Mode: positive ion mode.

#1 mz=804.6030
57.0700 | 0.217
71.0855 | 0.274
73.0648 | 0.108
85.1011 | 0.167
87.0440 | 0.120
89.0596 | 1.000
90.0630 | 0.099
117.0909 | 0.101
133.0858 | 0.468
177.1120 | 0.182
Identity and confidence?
[M+NH4]+ of C40H82O14; a weak lead is CCCCCCCCCCCCCCOCCOCCOCCOCCOCCOCCOCCOCCOCCOCCOCCOCCOCCO or something close to it. Likely class: Organooxygen compounds. Confidence 0.51. RT 996 s.
Peak formulas, by exact mass: 57.0700 C4H9+ | 71.0855 C5H11+ | 73.0648 C4H9O+ | 85.1011 C6H13+ | 87.0440 C4H7O2+ | 89.0596 C4H9O2+ | 117.0909 C6H13O2+ | 133.0858 C6H13O3+ | 177.1120 C8H17O4+
Possible structures for C40H82O14 [M+NH4]+ (probability): CCCCCCCCCCCCCCOCCOCCOCCOCCOCCOCCOCCOCCOCCOCCOCCOCCOCCO (51%) | none of these (49%)

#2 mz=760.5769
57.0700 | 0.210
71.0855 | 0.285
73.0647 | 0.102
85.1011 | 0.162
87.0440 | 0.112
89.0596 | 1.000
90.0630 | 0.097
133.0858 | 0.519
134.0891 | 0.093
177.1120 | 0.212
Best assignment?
[M+NH4]+ of C38H78O13; a weak lead is CCCCCCCCCCCCCCOCCOCCOCCOCCOCCOCCOCCOCCOCCOCCOCCOCCO or something close to it. Likely class: Organooxygen compounds. Confidence 0.52. RT 998 s.
Peak formulas, by exact mass: 57.0700 C4H9+ | 71.0855 C5H11+ | 73.0647 C4H9O+ | 85.1011 C6H13+ | 87.0440 C4H7O2+ | 89.0596 C4H9O2+ | 133.0858 C6H13O3+ | 177.1120 C8H17O4+
Possible structures for C38H78O13 [M+NH4]+ (probability): CCCCCCCCCCCCCCOCCOCCOCCOCCOCCOCCOCCOCCOCCOCCOCCOCCO (52%) | none of these (48%)

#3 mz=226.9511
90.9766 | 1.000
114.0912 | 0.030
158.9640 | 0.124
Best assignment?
Reads as inorganic or metal-containing ion. Confidence 0.65. RT 999 s.

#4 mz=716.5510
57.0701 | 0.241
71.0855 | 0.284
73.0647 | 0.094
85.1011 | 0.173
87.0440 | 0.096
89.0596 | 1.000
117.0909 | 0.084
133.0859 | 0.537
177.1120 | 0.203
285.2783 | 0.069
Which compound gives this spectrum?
[M+NH4]+ of C36H74O12; a weak lead is CCCCCCCCCCCCCCOCCOCCOCCOCCOCCOCCOCCOCCOCCOCCOCCO or something close to it. Likely class: Organooxygen compounds. Confidence 0.56. RT 999 s.
Peak formulas, by exact mass: 57.0701 C4H9+ | 71.0855 C5H11+ | 73.0647 C4H9O+ | 85.1011 C6H13+ | 87.0440 C4H7O2+ | 89.0596 C4H9O2+ | 117.0909 C6H13O2+ | 133.0859 C6H13O3+ | 177.1120 C8H17O4+ | 285.2783 C18H37O2+
Possible structures for C36H74O12 [M+NH4]+ (probability): CCCCCCCCCCCCCCOCCOCCOCCOCCOCCOCCOCCOCCOCCOCCOCCO (56%) | none of these (44%)

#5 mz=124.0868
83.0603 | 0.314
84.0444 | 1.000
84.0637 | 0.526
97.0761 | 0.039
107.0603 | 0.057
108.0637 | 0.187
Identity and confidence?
Composition C6H10N3+; not identified further. Some main peaks are unassigned, so the spectrum may be mixed. RT 1000 s.

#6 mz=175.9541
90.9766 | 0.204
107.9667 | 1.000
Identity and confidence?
Reads as inorganic or metal-containing ion. Confidence 0.65. RT 1001 s.

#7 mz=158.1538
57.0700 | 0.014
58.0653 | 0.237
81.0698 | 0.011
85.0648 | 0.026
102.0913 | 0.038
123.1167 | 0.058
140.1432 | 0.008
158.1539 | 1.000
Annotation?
Tentatively 2,2,6,6-Tetramethyl-4-piperidinol, CC1(C)CC(O)CC(C)(C)N1 (C9H19NO, [M+H]+). Confidence 0.63. RT 1001 s.
Peak formulas, by exact mass: 57.0700 C4H9+ | 58.0653 C3H8N+ | 81.0698 C6H9+ (loss of C3H11NO) | 85.0648 C5H9O+ (loss of C4H11N) | 102.0913 C5H12NO+ (loss of C4H8) | 123.1167 C9H15+ (loss of H2O + NH3) | 158.1539 precursor
Possible structures for C9H19NO [M+H]+ (probability): 2,2,6,6-Tetramethyl-4-piperidinol, CC1(C)CC(O)CC(C)(C)N1 (63%) | none of these (37%)

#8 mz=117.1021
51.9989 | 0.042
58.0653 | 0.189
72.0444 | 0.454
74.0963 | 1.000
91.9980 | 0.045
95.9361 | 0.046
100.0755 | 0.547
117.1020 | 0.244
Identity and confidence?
[M+H]+ of C5H12N2O, probably 1,1-diethylurea, CCN(CC)C(N)=O. Likely class: Organic carbonic acids and derivatives. Confidence 0.74. RT 1002 s.
Peak formulas, by exact mass: 58.0653 C3H8N+ (loss of C2H5NO) | 72.0444 C3H6NO+ (loss of C2H7N) | 74.0963 C4H12N+ (loss of HNCO) | 100.0755 C5H10NO+ (loss of NH3) | 117.1020 precursor
Possible structures for C5H12N2O [M+H]+ (probability): 1,1-diethylurea, CCN(CC)C(N)=O (74%) | none of these (26%)

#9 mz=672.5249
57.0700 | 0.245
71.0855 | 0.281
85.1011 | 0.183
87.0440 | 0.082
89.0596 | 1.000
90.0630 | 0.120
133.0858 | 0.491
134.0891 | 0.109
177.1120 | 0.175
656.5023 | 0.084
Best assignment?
[M+NH4]+ of C34H70O11; a weak lead is CCCCCCCCCCCCCCOCCOCCOCCOCCOCCOCCOCCOCCOCCOCCO or something close to it. Likely class: Organooxygen compounds. Confidence 0.58. RT 1003 s.
Peak formulas, by exact mass: 57.0700 C4H9+ | 71.0855 C5H11+ | 85.1011 C6H13+ | 87.0440 C4H7O2+ | 89.0596 C4H9O2+ | 133.0858 C6H13O3+ | 177.1120 C8H17O4+
Possible structures for C34H70O11 [M+NH4]+ (probability): CCCCCCCCCCCCCCOCCOCCOCCOCCOCCOCCOCCOCCOCCOCCO (58%) | none of these (42%)

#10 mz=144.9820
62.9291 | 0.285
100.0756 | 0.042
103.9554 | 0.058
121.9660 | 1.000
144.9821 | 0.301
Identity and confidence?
Reads as inorganic or metal-containing ion. A better scan would help confirm this. Confidence 0.78. RT 1003 s.

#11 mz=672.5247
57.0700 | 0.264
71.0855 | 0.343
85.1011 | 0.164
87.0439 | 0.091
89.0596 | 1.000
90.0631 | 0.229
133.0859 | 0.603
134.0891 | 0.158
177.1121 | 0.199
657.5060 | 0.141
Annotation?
[M+NH4]+ of C34H70O11; a weak lead is CCCCCCCCCCCCCCOCCOCCOCCOCCOCCOCCOCCOCCOCCOCCO or something close to it. Likely class: Organooxygen compounds. Confidence 0.56. RT 1004 s.
Peak formulas, by exact mass: 57.0700 C4H9+ | 71.0855 C5H11+ | 85.1011 C6H13+ | 87.0439 C4H7O2+ | 89.0596 C4H9O2+ | 133.0859 C6H13O3+ | 177.1121 C8H17O4+
Possible structures for C34H70O11 [M+NH4]+ (probability): CCCCCCCCCCCCCCOCCOCCOCCOCCOCCOCCOCCOCCOCCOCCO (56%) | none of these (44%)

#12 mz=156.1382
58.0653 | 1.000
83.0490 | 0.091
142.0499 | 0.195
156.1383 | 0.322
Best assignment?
[M+H]+ of C9H17NO, probably Triacetonamine, CC1(C)CC(=O)CC(C)(C)N1. Confidence 0.80. RT 1008 s.
Peak formulas, by exact mass: 58.0653 C3H8N+ (loss of C6H10O) | 83.0490 C5H7O+ (loss of C4H11N) | 156.1383 precursor
Possible structures for C9H17NO [M+H]+ (probability): Triacetonamine, CC1(C)CC(=O)CC(C)(C)N1 (80%) | none of these (20%)

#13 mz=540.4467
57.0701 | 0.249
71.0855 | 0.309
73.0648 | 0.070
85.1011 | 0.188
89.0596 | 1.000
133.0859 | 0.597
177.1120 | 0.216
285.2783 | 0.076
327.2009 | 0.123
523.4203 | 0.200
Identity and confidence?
[M+NH4]+ of C28H58O8; a weak lead is CCCCCCCCCCCCCCOCCOCCOCCOCCOCCOCCOCCO or something close to it. Likely class: Organooxygen compounds. Confidence 0.53. RT 1008 s.
Peak formulas, by exact mass: 57.0701 C4H9+ | 71.0855 C5H11+ | 73.0648 C4H9O+ | 85.1011 C6H13+ | 285.2783 C18H37O2+ | 327.2009 C14H31O8+ | 523.4203 C28H59O8+ (loss of NH3)
Possible structures for C28H58O8 [M+NH4]+ (probability): CCCCCCCCCCCCCCOCCOCCOCCOCCOCCOCCOCCO (53%) | none of these (47%)

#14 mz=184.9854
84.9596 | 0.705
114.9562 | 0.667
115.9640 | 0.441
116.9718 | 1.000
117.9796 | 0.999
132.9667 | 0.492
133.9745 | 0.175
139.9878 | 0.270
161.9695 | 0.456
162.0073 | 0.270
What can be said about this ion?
Reads as inorganic or metal-containing ion. Confidence 0.80. RT 1012 s.

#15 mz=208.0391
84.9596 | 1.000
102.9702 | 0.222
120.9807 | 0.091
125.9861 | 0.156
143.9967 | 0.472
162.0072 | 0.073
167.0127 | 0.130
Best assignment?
Probably not a sample metabolite as such: calcium adduct ion, CaC7H10N3O2+. Confidence 0.80. RT 1013 s.

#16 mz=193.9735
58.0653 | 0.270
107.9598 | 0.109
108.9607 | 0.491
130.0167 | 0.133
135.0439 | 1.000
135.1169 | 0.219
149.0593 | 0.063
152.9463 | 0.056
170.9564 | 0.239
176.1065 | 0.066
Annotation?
Reads as inorganic or metal-containing ion. A better scan would help confirm this. Confidence 0.78. RT 1014 s.

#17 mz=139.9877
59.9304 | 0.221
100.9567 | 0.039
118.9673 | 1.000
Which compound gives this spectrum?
Reads as inorganic or metal-containing ion. Confidence 0.80. RT 1015 s.

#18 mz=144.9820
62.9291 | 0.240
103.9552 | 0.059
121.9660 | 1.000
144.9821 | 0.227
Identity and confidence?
Reads as inorganic or metal-containing ion. Confidence 0.80. RT 1015 s.

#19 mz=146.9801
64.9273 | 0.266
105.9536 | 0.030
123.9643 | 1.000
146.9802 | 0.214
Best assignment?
Probably not a sample metabolite as such: magnesium adduct ion, MgC2H4N2O2Cl+. Confidence 0.69. RT 1016 s.

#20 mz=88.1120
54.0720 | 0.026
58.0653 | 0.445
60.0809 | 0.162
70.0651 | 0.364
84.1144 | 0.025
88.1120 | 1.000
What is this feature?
Likely formula C5H13N ([M+H]+, ion C5H14N+). Likely class: Organonitrogen compounds. Confidence 0.85. RT 1018 s.
Peak formulas, by exact mass: 58.0653 C3H8N+ (loss of C2H6) | 60.0809 C3H10N+ (loss of C2H4) | 88.1120 precursor
Possible structures for C5H13N [M+H]+ (probability): N-ethylpropan-1-amine, CCCNCC (6%) | N-ethylpropan-2-amine, CCNC(C)C (6%) | Isoamylamine, CC(C)CCN (6%) | Pentylamine, CCCCCN (5%) | N,N-dimethylpropan-1-amine, CCCN(C)C (4%) | none of these (73%)

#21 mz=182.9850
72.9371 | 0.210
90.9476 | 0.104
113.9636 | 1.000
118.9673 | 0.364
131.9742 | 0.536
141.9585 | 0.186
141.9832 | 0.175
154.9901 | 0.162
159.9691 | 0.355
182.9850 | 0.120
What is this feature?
Reads as inorganic or metal-containing ion. Confidence 0.80. RT 1018 s.

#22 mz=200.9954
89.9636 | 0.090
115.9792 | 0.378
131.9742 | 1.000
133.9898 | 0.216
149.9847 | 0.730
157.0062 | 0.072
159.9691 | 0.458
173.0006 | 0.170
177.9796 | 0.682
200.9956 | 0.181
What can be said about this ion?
Reads as inorganic or metal-containing ion. Confidence 0.80. RT 1020 s.

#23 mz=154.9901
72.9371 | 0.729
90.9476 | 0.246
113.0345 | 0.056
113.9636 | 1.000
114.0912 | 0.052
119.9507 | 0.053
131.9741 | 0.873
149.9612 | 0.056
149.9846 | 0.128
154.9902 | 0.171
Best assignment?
Reads as inorganic or metal-containing ion. Confidence 0.80. RT 1021 s.

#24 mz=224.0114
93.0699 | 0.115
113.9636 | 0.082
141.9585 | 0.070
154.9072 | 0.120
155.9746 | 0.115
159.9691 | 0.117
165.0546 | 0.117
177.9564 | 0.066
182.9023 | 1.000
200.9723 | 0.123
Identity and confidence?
Reads as inorganic or metal-containing ion. Confidence 0.80. RT 1021 s.

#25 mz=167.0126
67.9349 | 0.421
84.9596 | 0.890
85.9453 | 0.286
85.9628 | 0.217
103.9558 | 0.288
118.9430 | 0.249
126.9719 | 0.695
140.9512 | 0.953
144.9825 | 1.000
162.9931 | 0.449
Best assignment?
Reads as inorganic or metal-containing ion. Confidence 0.80. RT 1021 s.

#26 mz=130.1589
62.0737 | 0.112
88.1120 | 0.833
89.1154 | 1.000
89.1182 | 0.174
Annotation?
Composition C8H20N+; not identified further. Some main peaks are unassigned, so the spectrum may be mixed. RT 1022 s.

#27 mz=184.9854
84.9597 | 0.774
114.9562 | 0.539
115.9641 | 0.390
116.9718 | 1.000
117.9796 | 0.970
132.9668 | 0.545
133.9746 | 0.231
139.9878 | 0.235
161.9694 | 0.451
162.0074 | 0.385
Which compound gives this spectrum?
Reads as inorganic or metal-containing ion. Confidence 0.80. RT 1023 s.

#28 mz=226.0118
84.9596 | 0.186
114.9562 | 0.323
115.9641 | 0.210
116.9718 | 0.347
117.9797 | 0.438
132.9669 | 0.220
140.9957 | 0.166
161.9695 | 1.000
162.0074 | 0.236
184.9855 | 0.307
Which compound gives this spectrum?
Reads as inorganic or metal-containing ion. Confidence 0.80. RT 1023 s.

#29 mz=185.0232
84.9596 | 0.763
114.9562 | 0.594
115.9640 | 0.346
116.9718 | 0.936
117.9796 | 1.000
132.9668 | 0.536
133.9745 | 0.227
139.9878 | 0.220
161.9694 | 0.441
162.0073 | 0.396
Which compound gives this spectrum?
Reads as inorganic or metal-containing ion. Confidence 0.80. RT 1024 s.

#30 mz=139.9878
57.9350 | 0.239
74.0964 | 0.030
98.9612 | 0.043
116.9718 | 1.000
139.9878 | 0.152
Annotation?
Reads as inorganic or metal-containing ion. Confidence 0.80. RT 1024 s.

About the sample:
Species: Komagataella phaffii
Acquired on: Q Exactive HF
Study design: Untargeted LC-MS/MS metabolomics of the yeast Komagataella phaffii measured in positive ion mode on a reverse phase column. The runs are three replicate injections with no treatment groups.
This injection: method: reverse phase, positive mode, DDA, Q Exactive HF
Dataset: Komagataella phaffii metabolites RP ACN
MassIVE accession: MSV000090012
